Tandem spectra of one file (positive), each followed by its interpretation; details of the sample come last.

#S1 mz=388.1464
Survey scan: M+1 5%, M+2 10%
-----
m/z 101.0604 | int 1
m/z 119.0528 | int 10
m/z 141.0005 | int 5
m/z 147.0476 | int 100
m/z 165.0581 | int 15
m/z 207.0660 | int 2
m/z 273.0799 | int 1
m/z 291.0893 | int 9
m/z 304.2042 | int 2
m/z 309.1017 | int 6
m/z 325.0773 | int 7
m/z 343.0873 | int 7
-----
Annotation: Formula candidates: C14H30NO7S2+, score 0.14. RT 4.0 min. Energy setting: 30.

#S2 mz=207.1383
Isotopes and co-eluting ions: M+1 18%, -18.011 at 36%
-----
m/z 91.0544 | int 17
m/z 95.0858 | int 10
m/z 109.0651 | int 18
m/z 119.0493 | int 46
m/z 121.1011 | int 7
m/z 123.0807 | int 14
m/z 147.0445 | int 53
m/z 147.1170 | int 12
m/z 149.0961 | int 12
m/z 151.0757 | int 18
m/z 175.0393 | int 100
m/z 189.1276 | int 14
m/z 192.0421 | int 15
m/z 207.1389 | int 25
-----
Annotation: The ion is C13H19O2+. RT 4.0 min. Energy setting: 30.

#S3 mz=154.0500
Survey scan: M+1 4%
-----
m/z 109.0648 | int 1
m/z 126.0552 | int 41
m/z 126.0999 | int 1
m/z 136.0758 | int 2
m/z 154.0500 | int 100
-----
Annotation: C7H8NO3+; most likely C7H7NO3 as [M+H]+. No structure assigned. Confidence 0.74. RT 4.0 min. Energy setting: 30.
Peak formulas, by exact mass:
  126.0552 C6H8NO2+ (CO lost)
  154.0500 precursor

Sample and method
Species: Arabidopsis thaliana
MS platform: Thermo Q Exactive HF hybrid Orbitrap
Run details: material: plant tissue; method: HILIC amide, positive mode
Dataset: Arabidopsis Nit1 knockout metabolomics
